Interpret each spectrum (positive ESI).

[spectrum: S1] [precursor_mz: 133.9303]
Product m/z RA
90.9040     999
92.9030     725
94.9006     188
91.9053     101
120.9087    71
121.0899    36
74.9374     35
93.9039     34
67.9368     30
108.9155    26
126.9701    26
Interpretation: Likely inorganic or metal-containing ion. (p = 0.80). Retention 13.2 min.

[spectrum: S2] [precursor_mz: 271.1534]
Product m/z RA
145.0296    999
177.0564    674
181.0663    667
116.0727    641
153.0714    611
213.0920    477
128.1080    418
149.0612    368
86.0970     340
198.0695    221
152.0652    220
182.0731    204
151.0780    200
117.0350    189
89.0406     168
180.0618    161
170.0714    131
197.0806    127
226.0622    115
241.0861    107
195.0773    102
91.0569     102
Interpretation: Fragments with one fitting formula: 86.0970 C5H12N+. Retention 3.6 min.

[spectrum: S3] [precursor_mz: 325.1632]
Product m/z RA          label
323.1474    999
265.1061    535         C12H18NaO5+ loss of C3H8O
123.0810    329         C8H11O+
123.0426    311         C5H8NaO2+
237.1101    303
193.0864    278         C9H14NaO3+
325.1611    270
267.1220    266         C12H20NaO5+ loss of C3H6O
137.0970    257         C9H13O+
235.1330    246         C12H20NaO3+ loss of C3H6O3
219.0990    246
177.0887    225
109.1015    223         C8H13+
209.0781    215
191.0701    185         C9H12NaO3+
121.0649    165         C8H9O+
149.0963    152         C10H13O+
139.0753    147         C6H12NaO2+
95.0862     146         C7H11+
159.1160    145
97.0657     140         C6H9O+
121.1023    139         C9H13+
Interpretation: Tentative composition C15H26NaO6+. This spectrum alone may not be enough to confirm it. (p = 0.65). Retention 10.9 min.

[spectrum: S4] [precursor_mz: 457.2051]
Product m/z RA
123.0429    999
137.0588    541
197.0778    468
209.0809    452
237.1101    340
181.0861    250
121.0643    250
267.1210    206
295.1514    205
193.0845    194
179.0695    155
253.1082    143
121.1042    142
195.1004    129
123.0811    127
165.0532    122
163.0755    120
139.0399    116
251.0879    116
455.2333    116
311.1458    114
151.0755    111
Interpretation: Neutral losses: C6H10O4 to 311.1458, C6H10O5 to 295.1514. Retention 9.7 min.

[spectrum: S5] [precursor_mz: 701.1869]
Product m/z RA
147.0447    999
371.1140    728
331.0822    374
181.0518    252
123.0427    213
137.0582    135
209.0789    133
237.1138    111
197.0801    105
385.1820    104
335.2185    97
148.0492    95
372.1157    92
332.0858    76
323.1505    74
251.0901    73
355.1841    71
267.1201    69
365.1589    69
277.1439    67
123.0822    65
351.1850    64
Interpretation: Fragments with one fitting formula: 123.0822 C8H11O+. Retention 6.0 min.

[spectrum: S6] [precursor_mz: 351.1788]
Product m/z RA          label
293.1387    999         C14H22NaO5+ loss of C3H6O
351.1803    574         C17H28NaO6+ (precursor)
235.0949    568         C11H16NaO4+
349.1967    408
223.0950    301         C10H16NaO4+
237.1093    232
179.0681    220
193.0856    219         C9H14NaO3+
233.1145    215
123.0436    187         C5H8NaO2+
181.0849    157         C8H14NaO3+
235.1350    157         C14H19O3+
109.0677    152
123.0830    145
349.1657    143
209.0795    136         C9H14NaO4+
349.2354    127
221.1183    118
294.1399    118
109.1016    115         C8H13+
291.1555    111
247.1334    110
Interpretation: Ion C17H28NaO6+, likely [M+Na]+ of C17H28O6; structure open. (p = 0.80). Retention 10.4 min.

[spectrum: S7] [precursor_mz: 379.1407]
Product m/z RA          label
181.0504    999         C9H9O4+
179.0715    576         C10H11O3+
207.0668    575         C11H11O4+
167.0729    168         C9H11O3+
152.0570    154
241.0878    129         C15H13O3+
153.0572    116         C8H9O3+
151.0764    116         C9H11O2+
301.1039    109
182.0562    104
149.0608    99          C9H9O2+
162.0708    95
147.0448    91          C9H7O2+
273.1151    91          C16H17O4+
137.0591    90
153.0443    88
120.0819    86
333.1382    68          C18H21O6+ loss of CH2O2
180.0728    67
319.1129    64
221.1245    56
197.0451    54          C9H9O5+
Interpretation: Ion C19H23O8+, likely [M+H]+ of C19H22O8; structure open. (p = 0.90). Retention 3.8 min.
Candidates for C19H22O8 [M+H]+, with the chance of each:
- COc1cc(C(=O)C(CO)c2cc(OC)c(O)c(OC)c2)cc(OC)c1O (18%)
- COc1cc(C(=O)C(CO)Oc2c(OC)cccc2OC)cc(OC)c1O (7%)
- something else (75%)

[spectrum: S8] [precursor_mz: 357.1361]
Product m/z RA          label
151.0769    999         C9H11O2+
137.0588    137
91.0557     123         C7H7+
313.0748    95          C17H13O6+ loss of C3H8
119.0479    94
97.0674     76
105.0726    73
277.0860    71
139.0766    60          C8H11O2+
187.0796    57
193.0843    56
223.0499    56
95.0505     55          C6H7O+
152.0809    55
279.0898    49          C14H15O6+ loss of C6H6
137.0949    48
167.0661    48
307.1024    48
95.0848     47
125.0602    46          C7H9O2+
169.0875    44          C9H13O3+
339.0533    44
Interpretation: Tentative composition C20H21O6+. (p = 0.62). Retention 4.7 min.

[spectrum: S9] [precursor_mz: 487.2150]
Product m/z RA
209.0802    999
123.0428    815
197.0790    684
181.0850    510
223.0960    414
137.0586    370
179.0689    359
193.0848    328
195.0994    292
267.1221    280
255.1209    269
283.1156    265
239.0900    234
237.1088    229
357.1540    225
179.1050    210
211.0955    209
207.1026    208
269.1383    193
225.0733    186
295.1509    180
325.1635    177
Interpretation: Neutral losses: C6H10O5 to 325.1635. Retention 12.9 min.

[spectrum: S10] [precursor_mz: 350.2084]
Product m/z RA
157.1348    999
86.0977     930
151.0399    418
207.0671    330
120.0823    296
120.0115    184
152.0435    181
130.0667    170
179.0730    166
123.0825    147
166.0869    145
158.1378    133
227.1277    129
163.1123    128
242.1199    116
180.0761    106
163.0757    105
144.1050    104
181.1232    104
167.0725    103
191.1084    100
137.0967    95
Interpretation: Fragments with one fitting formula: 130.0667 C9H8N+, 123.0825 C8H11O+, 120.0823 C8H10N+, 86.0977 C5H12N+. Retention 3.7 min.

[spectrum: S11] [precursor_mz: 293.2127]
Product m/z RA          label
151.1135    999         C10H15O+
95.0500     226         C6H7O+
81.0354     126         C5H5O+
152.1184    121
123.0801    101
119.0869    80          C9H11+
109.1022    79          C8H13+
161.1331    66          C12H17+
161.0938    64
91.0579     59
263.0837    59
105.0713    57          C8H9+
117.0685    56
109.0639    55
135.0825    49          C9H11O+
131.0857    44          C10H11+
163.1124    44          C11H15O+
142.0764    43
139.1156    42
191.1436    42          C13H19O+
206.0854    42
82.0375     41
Interpretation: Ion C18H29O3+, likely [M+H]+ of C18H28O3; structure open. (p = 0.76). Retention 4.5 min.

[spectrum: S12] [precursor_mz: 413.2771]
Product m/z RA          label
157.1346    999         C8H17N2O+
86.0975     472         C5H12N+
185.1295    448         C9H17N2O2+
116.0716    313         C5H10NO2+
229.1560    105         C11H21N2O3+
158.1375    86
186.1339    52
298.2125    27
117.0730    24
Interpretation: Tentatively CCC(C)C(N)C(=O)NC(CC(C)C)C(=O)NC(C)C(=O)N1CCCC1C(=O)O or a related isomer (C20H36N4O5, [M+H]+). Class: Polypeptides. (p = 0.52). Retention 3.7 min.

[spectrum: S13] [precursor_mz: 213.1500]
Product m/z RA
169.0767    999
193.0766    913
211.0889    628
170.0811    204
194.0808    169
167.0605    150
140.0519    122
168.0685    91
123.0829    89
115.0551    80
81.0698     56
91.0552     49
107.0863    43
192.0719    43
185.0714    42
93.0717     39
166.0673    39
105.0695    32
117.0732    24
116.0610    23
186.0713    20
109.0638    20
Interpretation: Tentative composition C12H21O3+. This spectrum alone may not be enough to confirm it. Some main peaks are unassigned, so the spectrum may be mixed. Retention 5.2 min.

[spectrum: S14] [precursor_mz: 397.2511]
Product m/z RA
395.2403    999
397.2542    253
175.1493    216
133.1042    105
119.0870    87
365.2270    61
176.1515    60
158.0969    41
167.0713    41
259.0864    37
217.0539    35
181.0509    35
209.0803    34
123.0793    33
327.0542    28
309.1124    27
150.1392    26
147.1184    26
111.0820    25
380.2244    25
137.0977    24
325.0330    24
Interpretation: Tentative composition C24H33N2O3+. Some main peaks are unassigned, so the spectrum may be mixed. Retention 4.5 min.

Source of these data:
Organism or sample type: Zea mays
Acquired on: maXis
Preparation in this study: Foodomics extraction protocol for silage samples; LC-MS on a maXis QTOF instrument.
Treatment: after ensiling
Material: corn silage
Dataset: Corn silage samples 2017-2018
